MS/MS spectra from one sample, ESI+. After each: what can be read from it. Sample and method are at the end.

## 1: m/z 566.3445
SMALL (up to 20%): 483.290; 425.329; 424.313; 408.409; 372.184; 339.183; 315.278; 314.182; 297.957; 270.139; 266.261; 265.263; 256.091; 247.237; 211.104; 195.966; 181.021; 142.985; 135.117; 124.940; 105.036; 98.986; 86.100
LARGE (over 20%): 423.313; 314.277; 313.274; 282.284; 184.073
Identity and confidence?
Small ions: 135.117 C10H15+. It comes off at 7.2 min.

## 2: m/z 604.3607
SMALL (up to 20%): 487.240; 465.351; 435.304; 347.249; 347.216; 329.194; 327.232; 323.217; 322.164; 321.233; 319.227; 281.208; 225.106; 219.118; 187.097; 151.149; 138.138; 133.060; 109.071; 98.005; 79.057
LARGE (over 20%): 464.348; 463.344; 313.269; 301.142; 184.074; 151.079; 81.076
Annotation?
Losses from the precursor: C2H8NO4P to 463.344. Small ions: 151.149 C11H19+. It comes off at 7.5 min.

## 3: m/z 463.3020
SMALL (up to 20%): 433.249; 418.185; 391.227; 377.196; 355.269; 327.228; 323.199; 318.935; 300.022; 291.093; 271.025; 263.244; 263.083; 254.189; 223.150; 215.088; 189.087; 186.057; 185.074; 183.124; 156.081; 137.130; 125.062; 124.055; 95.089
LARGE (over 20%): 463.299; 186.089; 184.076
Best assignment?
Small ions: 156.081 C11H10N+. It comes off at 7.6 min.

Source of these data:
Organism: Mus musculus
MS platform: maXis
Sex: female
Method: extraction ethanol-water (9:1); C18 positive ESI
Extract: ethanol-water (9:1)
Genotype: germ free
Health: healthy
Dataset: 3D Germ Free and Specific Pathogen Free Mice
Keywords: mouse
